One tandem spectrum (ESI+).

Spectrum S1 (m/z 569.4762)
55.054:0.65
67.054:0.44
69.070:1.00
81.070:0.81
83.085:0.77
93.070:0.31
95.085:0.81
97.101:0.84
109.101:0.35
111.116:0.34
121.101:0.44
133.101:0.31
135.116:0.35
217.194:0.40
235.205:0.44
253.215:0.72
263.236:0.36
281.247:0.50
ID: Tentative composition C34H65O6+. A better scan would help confirm this. Retention 8.5 min.
Annotated peaks: 55.054: C4H7+; 67.054: C5H7+; 69.070: C5H9+; 81.070: C6H9+; 83.085: C6H11+; 93.070: C7H9+; 95.085: C7H11+; 97.101: C7H13+; 109.101: C8H13+; 111.116: C8H15+; 121.101: C9H13+; 133.101: C10H13+; 135.116: C10H15+; 217.194: C16H25+; 263.236: C18H31O+; 281.247: C18H33O2+

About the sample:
Organism: Mus musculus
Instrument: Q Exactive
Material: feces
Strain: C57BL/6J
Method: Q Exactive
Data set: Hyperglycemic Gut Antibiotic Resilience
Repository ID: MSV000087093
